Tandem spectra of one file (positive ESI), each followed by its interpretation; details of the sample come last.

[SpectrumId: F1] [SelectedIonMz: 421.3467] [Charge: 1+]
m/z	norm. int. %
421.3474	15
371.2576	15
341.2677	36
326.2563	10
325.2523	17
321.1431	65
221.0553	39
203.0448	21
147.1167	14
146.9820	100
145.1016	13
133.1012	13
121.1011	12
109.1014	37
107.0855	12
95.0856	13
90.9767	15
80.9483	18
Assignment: Small ions: 147.1167 C11H15+, 145.1016 C11H13+, 133.1012 C10H13+, 121.1011 C9H13+, 109.1014 C8H13+, 107.0855 C8H11+, 95.0856 C7H11+. Elutes at 392 s.

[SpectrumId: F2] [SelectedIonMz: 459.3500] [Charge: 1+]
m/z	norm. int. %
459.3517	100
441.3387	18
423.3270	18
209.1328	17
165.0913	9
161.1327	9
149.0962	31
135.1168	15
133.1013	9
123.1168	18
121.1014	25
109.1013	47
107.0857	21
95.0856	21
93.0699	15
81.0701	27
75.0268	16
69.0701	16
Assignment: Neutral losses: H2O to 441.3387. Ranked ion formulas (unconfirmed): C26H51O4S+ 0.63. Top candidate: [M+H]+ of C26H50O4S. Assuming C26H51O4S+: fragment formulas: 441.3387 C26H49O3S+, 165.0913 C10H13O2+, 161.1327 C12H17+, 149.0962 C10H13O+, 135.1168 C10H15+, 133.1013 C10H13+, 123.1168 C9H15+, 121.1014 C9H13+, 109.1013 C8H13+, 107.0857 C8H11+, 95.0856 C7H11+, 93.0699 C7H9+, 81.0701 C6H9+, 75.0268 C3H7S+, 69.0701 C5H9+. Elutes at 318 s.

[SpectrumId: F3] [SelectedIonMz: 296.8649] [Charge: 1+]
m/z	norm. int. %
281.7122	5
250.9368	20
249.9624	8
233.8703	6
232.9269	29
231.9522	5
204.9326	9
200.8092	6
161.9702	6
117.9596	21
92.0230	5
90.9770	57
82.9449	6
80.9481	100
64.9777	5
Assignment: Reads as inorganic or metal-containing ion. Estimated probability 0.80. Elutes at 715 s.

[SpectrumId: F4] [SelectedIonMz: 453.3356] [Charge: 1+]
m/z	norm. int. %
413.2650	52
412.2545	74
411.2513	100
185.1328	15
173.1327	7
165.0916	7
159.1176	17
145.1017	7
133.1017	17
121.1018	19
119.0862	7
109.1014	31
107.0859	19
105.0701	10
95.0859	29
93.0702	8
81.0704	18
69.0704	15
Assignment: Tentative composition C30H45O3+. Elutes at 333 s.

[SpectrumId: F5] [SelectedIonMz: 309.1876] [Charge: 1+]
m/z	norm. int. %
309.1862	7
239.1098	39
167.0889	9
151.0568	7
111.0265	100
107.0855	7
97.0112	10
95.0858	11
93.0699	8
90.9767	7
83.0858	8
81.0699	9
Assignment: Small ions: 107.0855 C8H11+, 95.0858 C7H11+, 93.0699 C7H9+, 83.0858 C6H11+, 81.0699 C6H9+. Ranked ion formulas (unconfirmed): C18H29O2S+ 0.17. Elutes at 380 s.

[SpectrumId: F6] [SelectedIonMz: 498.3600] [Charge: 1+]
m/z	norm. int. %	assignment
457.3313	3
200.1724	3
199.1693	100	C12H23O2+
191.1044	4
89.0599	3
Assignment: [M+NH4]+ of C24H48O9; best candidate, uncertain: CCCCCCCCCC(=O)OCCOCCOCCOCCOCCOCCOCCO. Class: Fatty Acyls. Estimated probability 0.70. Elutes at 360 s.
Candidates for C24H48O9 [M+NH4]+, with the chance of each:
  70% CCCCCCCCCC(=O)OCCOCCOCCOCCOCCOCCOCCO
  30% something else

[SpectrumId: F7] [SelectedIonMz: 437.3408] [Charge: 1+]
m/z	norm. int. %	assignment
235.1181	19
199.1700	79	C12H23O2+
187.1476	18	C14H19+
175.1473	16	C13H19+
159.1175	24	C12H15+
145.1013	19	C11H13+
133.1013	24	C10H13+
123.1170	18	C9H15+
121.1012	27	C9H13+
119.0860	57	C9H11+
109.1012	100	C8H13+
107.0857	54	C8H11+
105.0701	28	C8H9+
95.0857	56	C7H11+
93.0699	30	C7H9+
81.0701	53	C6H9+
71.0859	16	C5H11+
69.0704	24	C5H9+
Assignment: Tentative composition C30H45O2+. Estimated probability 0.87. Elutes at 358 s.

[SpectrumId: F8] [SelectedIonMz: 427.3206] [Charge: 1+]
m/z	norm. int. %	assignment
427.3240	41	C28H43O3+ (precursor)
359.1604	43
223.1487	34	C17H19+
219.0998	12
197.1325	10	C15H17+
159.1178	12	C12H15+
149.1328	10	C11H17+
149.0963	100	C10H13O+
123.1172	12	C9H15+
121.1013	25	C9H13+
109.1011	22	C8H13+
107.0856	21	C8H11+
95.0857	31	C7H11+
93.0700	19	C7H9+
83.0857	12	C6H11+
81.0702	25	C6H9+
69.0703	25	C5H9+
57.0704	10	C4H9+
Assignment: Tentative composition C28H43O3+. Estimated probability 0.83. Elutes at 367 s.

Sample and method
Species: Rattus norvegicus
MS platform: Q Exactive
Preparation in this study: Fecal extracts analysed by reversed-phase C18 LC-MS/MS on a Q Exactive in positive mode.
Sample: setting: chronic disruption of rhythms; material: feces; treatment: prebiotic diet
Project: ONR Primary - Rat - fecal
